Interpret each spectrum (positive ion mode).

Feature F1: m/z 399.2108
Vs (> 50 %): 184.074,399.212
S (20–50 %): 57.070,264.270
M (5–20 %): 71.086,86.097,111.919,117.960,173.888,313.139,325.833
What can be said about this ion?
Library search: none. No confident formula. Small ions: 86.097 C5H12N+, 71.086 C5H11+, 57.070 C4H9+. RT = 8.1 min

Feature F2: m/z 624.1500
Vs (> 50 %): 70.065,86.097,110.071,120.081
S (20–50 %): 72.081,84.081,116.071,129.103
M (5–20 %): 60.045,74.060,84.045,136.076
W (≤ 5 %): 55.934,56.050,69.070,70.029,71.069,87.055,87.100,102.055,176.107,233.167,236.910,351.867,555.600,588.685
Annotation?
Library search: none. No confident formula. Small ions: 110.071 C5H8N3+, 86.097 C5H12N+, 70.065 C4H8N+. RT = 4.4 min

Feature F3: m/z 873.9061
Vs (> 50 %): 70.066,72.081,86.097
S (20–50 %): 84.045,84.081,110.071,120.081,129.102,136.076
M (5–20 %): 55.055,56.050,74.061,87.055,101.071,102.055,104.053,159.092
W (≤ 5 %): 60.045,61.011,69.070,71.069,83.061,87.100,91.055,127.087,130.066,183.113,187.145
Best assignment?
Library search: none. No confident formula. Small ions: 86.097 C5H12N+, 72.081 C4H10N+, 70.066 C4H8N+. RT = 4.8 min

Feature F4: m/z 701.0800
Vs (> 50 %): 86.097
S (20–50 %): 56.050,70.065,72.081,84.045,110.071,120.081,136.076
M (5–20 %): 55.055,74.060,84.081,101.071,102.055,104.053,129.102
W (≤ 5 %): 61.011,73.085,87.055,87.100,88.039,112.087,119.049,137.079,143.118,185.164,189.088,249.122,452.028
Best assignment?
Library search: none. No confident formula. Small ions: 120.081 C8H10N+, 86.097 C5H12N+, 72.081 C4H10N+. RT = 5.4 min

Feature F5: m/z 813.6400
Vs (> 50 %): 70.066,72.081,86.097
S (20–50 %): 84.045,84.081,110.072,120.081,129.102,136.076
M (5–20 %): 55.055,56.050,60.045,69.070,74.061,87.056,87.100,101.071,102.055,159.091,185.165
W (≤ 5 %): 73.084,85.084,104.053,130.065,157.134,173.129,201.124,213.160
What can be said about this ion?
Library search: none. No confident formula. Small ions: 86.097 C5H12N+, 72.081 C4H10N+, 70.066 C4H8N+. RT = 4.5 min

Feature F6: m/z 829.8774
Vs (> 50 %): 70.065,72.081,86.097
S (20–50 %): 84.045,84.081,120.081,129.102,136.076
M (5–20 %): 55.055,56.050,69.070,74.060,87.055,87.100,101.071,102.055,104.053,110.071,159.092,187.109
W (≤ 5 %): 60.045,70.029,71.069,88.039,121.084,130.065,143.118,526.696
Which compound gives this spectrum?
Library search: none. No confident formula. Small ions: 86.097 C5H12N+, 72.081 C4H10N+, 70.065 C4H8N+. RT = 5.0 min

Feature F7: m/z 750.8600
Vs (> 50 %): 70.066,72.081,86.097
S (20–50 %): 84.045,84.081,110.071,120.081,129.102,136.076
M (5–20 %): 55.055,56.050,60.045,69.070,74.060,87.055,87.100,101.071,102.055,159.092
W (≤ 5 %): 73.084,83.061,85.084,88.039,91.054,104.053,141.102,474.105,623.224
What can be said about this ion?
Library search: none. No confident formula. Small ions: 86.097 C5H12N+, 72.081 C4H10N+, 70.066 C4H8N+. RT = 4.8 min

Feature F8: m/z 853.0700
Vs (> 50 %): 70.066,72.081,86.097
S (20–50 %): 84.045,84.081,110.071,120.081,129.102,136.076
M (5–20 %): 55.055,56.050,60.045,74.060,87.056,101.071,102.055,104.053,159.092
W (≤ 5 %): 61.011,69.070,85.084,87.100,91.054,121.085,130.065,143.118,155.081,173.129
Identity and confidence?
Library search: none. No confident formula. Small ions: 86.097 C5H12N+, 72.081 C4H10N+, 70.066 C4H8N+. RT = 4.9 min

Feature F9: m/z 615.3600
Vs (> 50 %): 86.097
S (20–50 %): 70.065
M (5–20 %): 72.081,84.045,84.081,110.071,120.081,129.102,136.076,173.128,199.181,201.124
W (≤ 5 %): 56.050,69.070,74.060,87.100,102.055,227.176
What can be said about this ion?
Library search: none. Tentative formulas, best first: C29H51N4O10+ (score 0.18, explains 97%). Small ions: 86.097 C5H12N+, 84.081 C5H10N+, 70.065 C4H8N+. RT = 4.1 min

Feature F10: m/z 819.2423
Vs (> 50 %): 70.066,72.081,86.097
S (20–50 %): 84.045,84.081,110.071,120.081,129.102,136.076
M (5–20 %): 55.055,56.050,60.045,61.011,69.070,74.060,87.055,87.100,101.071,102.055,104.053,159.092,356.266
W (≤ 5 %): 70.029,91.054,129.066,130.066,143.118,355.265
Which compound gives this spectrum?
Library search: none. No confident formula. Small ions: 86.097 C5H12N+, 72.081 C4H10N+, 70.066 C4H8N+. RT = 4.7 min

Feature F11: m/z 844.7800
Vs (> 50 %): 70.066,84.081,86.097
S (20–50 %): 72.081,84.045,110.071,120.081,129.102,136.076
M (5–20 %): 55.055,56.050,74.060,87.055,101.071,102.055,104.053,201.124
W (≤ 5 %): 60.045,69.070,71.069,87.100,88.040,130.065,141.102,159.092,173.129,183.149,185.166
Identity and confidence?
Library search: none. No confident formula. Small ions: 86.097 C5H12N+, 84.081 C5H10N+, 70.066 C4H8N+. RT = 4.3 min

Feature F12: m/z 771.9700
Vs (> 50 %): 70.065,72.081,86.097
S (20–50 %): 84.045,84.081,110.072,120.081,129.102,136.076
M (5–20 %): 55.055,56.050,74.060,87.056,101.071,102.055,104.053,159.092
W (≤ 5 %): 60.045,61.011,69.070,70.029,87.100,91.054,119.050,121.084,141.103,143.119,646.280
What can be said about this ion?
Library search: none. No confident formula. Small ions: 86.097 C5H12N+, 72.081 C4H10N+, 70.065 C4H8N+. RT = 4.8 min

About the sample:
Organism or sample type: Mus musculus
Instrument: Q Exactive
Preparation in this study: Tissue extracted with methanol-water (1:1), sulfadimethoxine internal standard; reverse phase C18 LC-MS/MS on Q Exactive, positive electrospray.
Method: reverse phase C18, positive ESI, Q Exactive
Extract: methanol-water (1:1)
Material: caecum
Title: ABX 3D Mouse Plates 1-16
